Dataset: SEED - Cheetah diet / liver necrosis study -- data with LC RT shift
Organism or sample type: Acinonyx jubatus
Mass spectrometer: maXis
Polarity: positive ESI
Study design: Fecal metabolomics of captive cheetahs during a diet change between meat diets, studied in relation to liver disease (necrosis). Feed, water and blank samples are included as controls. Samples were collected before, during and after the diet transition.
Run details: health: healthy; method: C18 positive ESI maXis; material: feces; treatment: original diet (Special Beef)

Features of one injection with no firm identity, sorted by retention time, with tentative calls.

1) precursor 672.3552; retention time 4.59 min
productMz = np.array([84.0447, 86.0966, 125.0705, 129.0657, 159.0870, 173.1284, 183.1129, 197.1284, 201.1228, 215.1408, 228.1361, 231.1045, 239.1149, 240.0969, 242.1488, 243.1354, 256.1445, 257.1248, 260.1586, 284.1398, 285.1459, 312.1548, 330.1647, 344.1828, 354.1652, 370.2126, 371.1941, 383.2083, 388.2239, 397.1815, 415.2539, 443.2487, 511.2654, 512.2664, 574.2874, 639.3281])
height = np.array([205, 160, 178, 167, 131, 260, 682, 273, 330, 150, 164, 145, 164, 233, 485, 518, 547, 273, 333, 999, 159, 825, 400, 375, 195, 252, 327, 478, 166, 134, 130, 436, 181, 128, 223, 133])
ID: Low-mass fragments fit 173.1284 C8H17N2O2+, 129.0657 C5H9N2O2+, 125.0705 C6H9N2O+, 86.0966 C5H12N+, 84.0447 C4H6NO+.

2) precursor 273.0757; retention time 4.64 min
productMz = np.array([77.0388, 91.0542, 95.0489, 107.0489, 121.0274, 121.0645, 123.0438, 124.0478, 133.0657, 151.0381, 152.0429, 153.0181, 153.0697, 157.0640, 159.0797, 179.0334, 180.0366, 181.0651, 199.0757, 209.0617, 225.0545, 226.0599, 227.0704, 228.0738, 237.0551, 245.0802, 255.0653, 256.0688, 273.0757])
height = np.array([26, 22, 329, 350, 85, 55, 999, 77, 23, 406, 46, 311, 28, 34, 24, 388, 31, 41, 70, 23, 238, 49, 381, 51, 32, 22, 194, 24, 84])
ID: [M+H]+ of C15H12O5; best candidate, uncertain: BIDD:ER0071, O=C1c2c(O)cc(O)cc2OCC1c1ccc(O)cc1.
Peaks: 273.0757: C15H13O5+ (precursor); 255.0653: C15H11O4+; 227.0704: C14H11O3+; 225.0545: C14H9O3+; 199.0757: C13H11O2+; 181.0651: C13H9O+; 179.0334: C9H7O4+; 153.0181: C7H5O4+; 151.0381: C8H7O3+; 123.0438: C7H7O2+; 121.0645: C8H9O+; 121.0274: C7H5O2+; 107.0489: C7H7O+; 95.0489: C6H7O+
Possible structures for C15H12O5 [M+H]+ (probability): BIDD:ER0071, O=C1c2c(O)cc(O)cc2OCC1c1ccc(O)cc1 (0.52); 6-Hydroxydihydrodaidzein, O=C1c2cc(O)c(O)cc2OCC1c1ccc(O)cc1 (0.18); 8-Hydroxydihydrodaidzein, O=C1c2ccc(O)c(O)c2OCC1c1ccc(O)cc1 (0.05); 7,8-dihydroxy-3-(4-hydroxyphenyl)-3,4-dihydrochromen-2-one, O=C1Oc2c(ccc(O)c2O)CC1c1ccc(O)cc1 (0.04); something else (0.21)

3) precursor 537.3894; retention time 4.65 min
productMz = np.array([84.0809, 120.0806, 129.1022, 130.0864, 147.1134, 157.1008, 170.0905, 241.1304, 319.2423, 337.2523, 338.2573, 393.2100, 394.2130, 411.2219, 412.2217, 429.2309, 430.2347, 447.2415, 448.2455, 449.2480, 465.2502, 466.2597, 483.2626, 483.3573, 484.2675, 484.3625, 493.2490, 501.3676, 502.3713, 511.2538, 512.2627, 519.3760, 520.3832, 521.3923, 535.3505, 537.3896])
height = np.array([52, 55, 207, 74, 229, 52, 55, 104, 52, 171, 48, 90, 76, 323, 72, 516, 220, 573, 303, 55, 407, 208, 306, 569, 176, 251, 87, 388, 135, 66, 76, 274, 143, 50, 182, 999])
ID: C30H53N2O6+; most likely C30H52N2O6 as [M+H]+. No structure assigned. Some main peaks are unassigned, so the spectrum may be mixed.

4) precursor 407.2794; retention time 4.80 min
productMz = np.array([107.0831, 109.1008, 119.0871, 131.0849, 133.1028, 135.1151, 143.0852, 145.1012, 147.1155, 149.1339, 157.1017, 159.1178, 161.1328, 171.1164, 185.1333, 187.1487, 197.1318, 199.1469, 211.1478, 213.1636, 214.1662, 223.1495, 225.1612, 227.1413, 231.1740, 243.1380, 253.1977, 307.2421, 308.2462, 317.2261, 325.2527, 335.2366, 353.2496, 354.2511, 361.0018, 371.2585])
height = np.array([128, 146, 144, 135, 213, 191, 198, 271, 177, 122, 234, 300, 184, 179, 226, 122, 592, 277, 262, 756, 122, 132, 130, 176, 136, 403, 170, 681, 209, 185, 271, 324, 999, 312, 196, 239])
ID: Likely 3-alpha-7-beta-12-keto, CC(CCC(=O)O)C1CCC2C3C(O)CC4CC(O)CCC4(C)C3CC(=O)C12C (C24H38O5, [M+H]+).
Peaks: 371.2585: C24H35O3+; 335.2366: C24H31O+; 325.2527: C23H33O+; 317.2261: C24H29+; 307.2421: C23H31+; 231.1740: C16H23O+; 213.1636: C16H21+; 211.1478: C16H19+; 199.1469: C15H19+; 197.1318: C15H17+; 187.1487: C14H19+; 171.1164: C13H15+; 161.1328: C12H17+; 157.1017: C12H13+; 145.1012: C11H13+; 143.0852: C11H11+; 131.0849: C10H11+; 109.1008: C8H13+
Possible structures for C24H38O5 [M+H]+ (probability): 3-alpha-7-beta-12-keto, CC(CCC(=O)O)C1CCC2C3C(O)CC4CC(O)CCC4(C)C3CC(=O)C12C (0.77); CC(CCC(=O)O)C1CC(=O)C2C3CCC4CC(O)CCC4(C)C3CC(O)C12C (0.03); something else (0.20)

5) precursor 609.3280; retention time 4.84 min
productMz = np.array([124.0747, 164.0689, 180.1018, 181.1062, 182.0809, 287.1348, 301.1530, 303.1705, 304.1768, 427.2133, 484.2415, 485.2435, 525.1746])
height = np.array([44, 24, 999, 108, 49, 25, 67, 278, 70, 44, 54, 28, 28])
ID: C33H45N4O7+; most likely C33H44N4O7 as [M+H]+. No structure assigned.
Peaks: 484.2415: C26H34N3O6+; 303.1705: C17H23N2O3+; 301.1530: C17H21N2O3+; 182.0809: C9H12NO3+; 180.1018: C10H14NO2+; 124.0747: C7H10NO+
Possible structures for C33H44N4O7 [M+H]+ (probability): CCC1=C(C)C(Cc2[nH]c(Cc3[nH]c(CC4NC(=O)C(C)=C4CCO)c(C)c3CCC(=O)O)c(CCC(=O)O)c2C)NC1=O (0.30); CC=C1C(=O)NC(Cc2[nH]c(Cc3[nH]c(=CC4NC(=O)C(C)C4CC)c(=CO)c3CCC(=O)O)c(CCC(=O)O)c2C)C1C (0.04); CCC1C(=O)NC(Cc2[nH]c(Cc3[nH]c(C=C4NC(=O)C(C)C4CC)c(C)c3CCC(=O)O)c(CCC(=O)O)c2C)C1=CO (0.04); something else (0.62)

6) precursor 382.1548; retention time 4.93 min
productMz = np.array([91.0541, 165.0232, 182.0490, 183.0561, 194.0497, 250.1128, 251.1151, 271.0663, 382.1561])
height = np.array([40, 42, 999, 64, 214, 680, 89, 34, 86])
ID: Likely CSc1nc(NCC=C(C)C)c2ncn(C3OC(CO)C(O)C3O)c2n1 (C16H23N5O4S, [M+H]+).
Peaks: 382.1561: C16H24N5O4S+ (precursor); 194.0497: C7H8N5S+; 182.0490: C6H8N5S+; 165.0232: C6H5N4S+
Possible structures for C16H23N5O4S [M+H]+ (probability): CSc1nc(NCC=C(C)C)c2ncn(C3OC(CO)C(O)C3O)c2n1 (0.77); something else (0.23)

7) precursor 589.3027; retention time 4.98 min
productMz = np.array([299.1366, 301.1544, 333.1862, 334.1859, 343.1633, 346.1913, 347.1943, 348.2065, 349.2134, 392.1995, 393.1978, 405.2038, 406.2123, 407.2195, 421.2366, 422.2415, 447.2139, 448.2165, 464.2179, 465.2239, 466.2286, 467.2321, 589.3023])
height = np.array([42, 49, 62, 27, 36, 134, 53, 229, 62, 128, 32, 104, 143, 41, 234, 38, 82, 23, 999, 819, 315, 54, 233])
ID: C33H41N4O6+; most likely C33H40N4O6 as [M+H]+. No structure assigned. Likely class: Tetrapyrroles and derivatives.
Peaks: 589.3023: C33H41N4O6+ (precursor); 465.2239: C26H31N3O5+•; 464.2179: C26H30N3O5+; 406.2123: C24H28N3O3+; 392.1995: C28H26NO+; 348.2065: C22H26N3O+; 346.1913: C22H24N3O+; 301.1544: C17H21N2O3+
Possible structures for C33H40N4O6 [M+H]+ (probability): CC=C1C(=CC2=NC(=Cc3[nH]c(CC4NC(=O)C(CC)=C4C)c(C)c3CCC(=O)O)C(CCC(=O)O)=C2C)NC(=O)C1C (in silico) (0.13); something else (0.87)

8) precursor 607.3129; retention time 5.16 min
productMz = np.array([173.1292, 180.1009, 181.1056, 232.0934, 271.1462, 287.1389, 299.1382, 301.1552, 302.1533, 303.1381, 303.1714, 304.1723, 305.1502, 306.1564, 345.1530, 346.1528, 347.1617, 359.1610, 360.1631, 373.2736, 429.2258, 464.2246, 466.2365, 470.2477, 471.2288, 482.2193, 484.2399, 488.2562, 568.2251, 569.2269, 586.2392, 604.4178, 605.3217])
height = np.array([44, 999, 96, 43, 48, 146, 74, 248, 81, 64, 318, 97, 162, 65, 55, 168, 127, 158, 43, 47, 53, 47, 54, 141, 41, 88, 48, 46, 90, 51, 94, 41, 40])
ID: Best ion formula, uncertain: C33H43N4O7+. A better scan would help confirm this.
Peaks: 471.2288: C29H31N2O4+; 470.2477: C32H30N4+•; 466.2365: C31H32NO3+; 429.2258: C25H33O6+; 373.2736: C24H37O3+; 359.1610: C19H23N2O5+; 347.1617: C21H21N3O2+•; 346.1528: C18H22N2O5+•; 305.1502: C16H21N2O4+; 303.1714: C20H21N3+•; 303.1381: C21H19O2+; 302.1533: C21H20NO+; 301.1552: C17H21N2O3+; 299.1382: C17H19N2O3+; 287.1389: C16H19N2O3+; 232.0934: C8H14N3O5+; 180.1009: C10H14NO2+; 173.1292: C8H17N2O2+

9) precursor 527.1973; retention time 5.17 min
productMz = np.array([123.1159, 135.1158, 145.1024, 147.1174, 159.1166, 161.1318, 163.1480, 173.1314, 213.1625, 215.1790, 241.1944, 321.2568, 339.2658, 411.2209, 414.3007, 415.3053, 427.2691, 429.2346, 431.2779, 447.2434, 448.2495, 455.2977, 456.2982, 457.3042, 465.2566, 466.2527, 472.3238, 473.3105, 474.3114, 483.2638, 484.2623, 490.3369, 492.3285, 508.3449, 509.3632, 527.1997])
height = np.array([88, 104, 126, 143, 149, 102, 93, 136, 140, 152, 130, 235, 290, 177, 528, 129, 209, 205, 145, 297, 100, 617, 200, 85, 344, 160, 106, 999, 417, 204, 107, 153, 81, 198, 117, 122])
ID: Low-mass fragments fit 163.1480 C12H19+, 161.1318 C12H17+, 159.1166 C12H15+.

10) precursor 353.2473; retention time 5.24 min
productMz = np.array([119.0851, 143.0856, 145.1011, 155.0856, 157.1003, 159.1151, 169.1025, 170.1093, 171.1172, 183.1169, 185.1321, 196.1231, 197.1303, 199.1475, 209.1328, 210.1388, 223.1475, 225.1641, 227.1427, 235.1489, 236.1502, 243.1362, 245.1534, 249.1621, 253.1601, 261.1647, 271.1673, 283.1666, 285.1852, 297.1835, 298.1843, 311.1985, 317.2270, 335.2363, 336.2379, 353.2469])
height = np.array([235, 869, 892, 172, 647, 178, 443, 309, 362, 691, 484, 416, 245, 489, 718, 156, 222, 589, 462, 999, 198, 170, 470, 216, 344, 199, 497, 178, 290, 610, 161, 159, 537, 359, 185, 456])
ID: Ion formula C24H33O2+; adduct and structure open.
Peaks: 353.2469: C24H33O2+ (precursor); 335.2363: C24H31O+; 317.2270: C24H29+; 297.1835: C20H25O2+; 285.1852: C19H25O2+; 245.1534: C16H21O2+; 227.1427: C16H19O+; 225.1641: C17H21+; 223.1475: C17H19+; 209.1328: C16H17+; 199.1475: C15H19+; 185.1321: C14H17+; 183.1169: C14H15+; 171.1172: C13H15+; 170.1093: C13H14+•; 157.1003: C12H13+; 155.0856: C12H11+; 145.1011: C11H13+; 143.0856: C11H11+; 119.0851: C9H11+

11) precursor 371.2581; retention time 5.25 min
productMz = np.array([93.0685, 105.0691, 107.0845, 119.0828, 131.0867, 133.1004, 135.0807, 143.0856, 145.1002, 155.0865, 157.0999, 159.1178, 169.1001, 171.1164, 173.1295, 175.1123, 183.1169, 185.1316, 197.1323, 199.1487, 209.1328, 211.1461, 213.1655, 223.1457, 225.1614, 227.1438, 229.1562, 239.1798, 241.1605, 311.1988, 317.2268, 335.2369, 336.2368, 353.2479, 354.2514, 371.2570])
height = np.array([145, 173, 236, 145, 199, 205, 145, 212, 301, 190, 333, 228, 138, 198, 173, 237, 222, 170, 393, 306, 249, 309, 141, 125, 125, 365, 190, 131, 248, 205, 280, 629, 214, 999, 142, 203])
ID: C24H35O3+; most likely C24H38O5 as [M+H-2H2O]+. No structure assigned.
Peaks: 371.2570: C24H35O3+ (precursor); 353.2479: C24H33O2+; 335.2369: C24H31O+; 317.2268: C24H29+; 311.1988: C21H27O2+; 239.1798: C18H23+; 209.1328: C16H17+; 199.1487: C15H19+; 197.1323: C15H17+; 185.1316: C14H17+; 183.1169: C14H15+; 175.1123: C12H15O+; 171.1164: C13H15+; 169.1001: C13H13+; 145.1002: C11H13+; 143.0856: C11H11+; 135.0807: C9H11O+; 133.1004: C10H13+; 107.0845: C8H11+; 105.0691: C8H9+
Possible structures for C24H38O5 [M+H-2H2O]+ (probability): CC(CCC(=O)O)C1CCC2C3C(=CC(O)C12C)C1(C)CCC(O)CC1CC3O (0.12); CC(CCC(=O)O)C1CCC2C3C(=O)C(O)C4CC(O)CCC4(C)C3CCC12C (0.10); CC(CCC(=O)O)C1CCC2C3C(O)C=C4CC(O)CCC4(C)C3C(O)CC12C (0.03); something else (0.75)

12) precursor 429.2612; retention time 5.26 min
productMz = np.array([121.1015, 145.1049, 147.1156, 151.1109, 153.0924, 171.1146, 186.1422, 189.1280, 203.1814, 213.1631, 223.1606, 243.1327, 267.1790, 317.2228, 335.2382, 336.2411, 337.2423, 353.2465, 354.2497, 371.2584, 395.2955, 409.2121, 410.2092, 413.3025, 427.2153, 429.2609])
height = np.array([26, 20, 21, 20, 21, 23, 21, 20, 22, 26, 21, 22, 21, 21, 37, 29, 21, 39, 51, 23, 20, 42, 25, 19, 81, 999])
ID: Ion formula C24H38NaO5+; adduct and structure open.

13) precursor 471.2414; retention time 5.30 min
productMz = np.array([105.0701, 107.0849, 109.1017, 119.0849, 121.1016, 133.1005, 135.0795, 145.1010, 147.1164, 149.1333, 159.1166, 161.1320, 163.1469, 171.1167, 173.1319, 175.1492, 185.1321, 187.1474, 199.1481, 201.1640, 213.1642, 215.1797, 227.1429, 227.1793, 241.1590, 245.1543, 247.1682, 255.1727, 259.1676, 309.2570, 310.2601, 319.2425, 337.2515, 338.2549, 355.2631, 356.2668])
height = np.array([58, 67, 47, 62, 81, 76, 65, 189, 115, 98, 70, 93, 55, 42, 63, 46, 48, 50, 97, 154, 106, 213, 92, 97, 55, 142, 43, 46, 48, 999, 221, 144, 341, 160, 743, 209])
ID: C24H39O7S+; most likely C24H38O7S as [M+H]+. No structure assigned.
Peaks: 309.2570: C23H33+; 247.1682: C16H23O2+; 245.1543: C16H21O2+; 241.1590: C17H21O+; 227.1793: C17H23+; 227.1429: C16H19O+; 215.1797: C16H23+; 213.1642: C16H21+; 201.1640: C15H21+; 199.1481: C15H19+; 187.1474: C14H19+; 185.1321: C14H17+; 173.1319: C13H17+; 171.1167: C13H15+; 161.1320: C12H17+; 159.1166: C12H15+; 147.1164: C11H15+; 145.1010: C11H13+; 135.0795: C9H11O+; 133.1005: C10H13+; 121.1016: C9H13+; 119.0849: C9H11+; 109.1017: C8H13+; 107.0849: C8H11+; 105.0701: C8H9+
Possible structures for C24H38O7S [M+H]+ (probability): CC(CCC(=O)O)C1CCC2C3CCC4CC(OS(=O)(=O)O)CCC4(C)C3CC(=O)C12C (in silico) (0.13); something else (0.87)

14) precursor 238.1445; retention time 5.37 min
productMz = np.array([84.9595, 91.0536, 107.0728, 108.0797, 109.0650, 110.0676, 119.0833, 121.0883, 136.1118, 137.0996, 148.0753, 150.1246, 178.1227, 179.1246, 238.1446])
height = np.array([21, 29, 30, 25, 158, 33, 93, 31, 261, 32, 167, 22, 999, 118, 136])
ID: C13H20NO3+; most likely C13H19NO3 as [M+H]+. No structure assigned.
Peaks: 238.1446: C13H20NO3+ (precursor); 178.1227: C11H16NO+; 148.0753: C9H10NO+; 136.1118: C9H14N+; 109.0650: C7H9O+

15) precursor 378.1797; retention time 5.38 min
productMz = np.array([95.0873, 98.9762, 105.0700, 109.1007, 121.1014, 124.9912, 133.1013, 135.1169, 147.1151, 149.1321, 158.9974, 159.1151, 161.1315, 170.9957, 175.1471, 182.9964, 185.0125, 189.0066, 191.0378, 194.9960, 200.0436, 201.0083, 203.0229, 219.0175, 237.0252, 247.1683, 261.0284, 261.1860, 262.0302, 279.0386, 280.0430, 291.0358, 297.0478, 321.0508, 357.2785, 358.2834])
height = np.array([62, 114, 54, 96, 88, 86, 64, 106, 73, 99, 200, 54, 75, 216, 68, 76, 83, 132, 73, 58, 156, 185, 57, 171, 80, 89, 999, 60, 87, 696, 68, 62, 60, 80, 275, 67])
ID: Low-mass fragments fit 161.1315 C12H17+, 149.1321 C11H17+, 135.1169 C10H15+, 133.1013 C10H13+, 121.1014 C9H13+, 109.1007 C8H13+, 105.0700 C8H9+.

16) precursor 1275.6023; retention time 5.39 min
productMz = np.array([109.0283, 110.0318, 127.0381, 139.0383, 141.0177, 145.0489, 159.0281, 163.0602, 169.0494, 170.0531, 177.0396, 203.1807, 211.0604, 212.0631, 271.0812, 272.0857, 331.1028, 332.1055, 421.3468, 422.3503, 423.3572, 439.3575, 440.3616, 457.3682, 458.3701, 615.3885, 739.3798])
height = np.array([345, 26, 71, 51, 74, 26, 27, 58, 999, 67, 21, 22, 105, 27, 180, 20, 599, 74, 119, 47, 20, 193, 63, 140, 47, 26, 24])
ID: [M+H]+ of C61H94O28; probably Soyasaponin Af, CC(=O)OCC1OC(OC2C(O)COC(OC3C(O)C(C)(C)CC4C5=CCC6C7(C)CCC(OC8OC(C(=O)O)C(O)C(O)C8OC8OC(CO)C(O)C(O)C8O)C(C)(CO)C7CCC6(C)C5(C)CCC43C)C2O)C(OC(C)=O)C(OC(C)=O)C1OC(C)=O or a near isomer. Likely class: Organooxygen compounds.
Peaks: 457.3682: C30H49O3+; 439.3575: C30H47O2+; 421.3468: C30H45O+; 331.1028: C14H19O9+; 271.0812: C12H15O7+; 211.0604: C10H11O5+; 169.0494: C8H9O4+; 163.0602: C6H11O5+; 141.0177: C6H5O4+; 139.0383: C7H7O3+; 127.0381: C6H7O3+; 109.0283: C6H5O2+
Possible structures for C61H94O28 [M+H]+ (probability): Soyasaponin Af, CC(=O)OCC1OC(OC2C(O)COC(OC3C(O)C(C)(C)CC4C5=CCC6C7(C)CCC(OC8OC(C(=O)O)C(O)C(O)C8OC8OC(CO)C(O)C(O)C8O)C(C)(CO)C7CCC6(C)C5(C)CCC43C)C2O)C(OC(C)=O)C(OC(C)=O)C1OC(C)=O (0.78); something else (0.22)
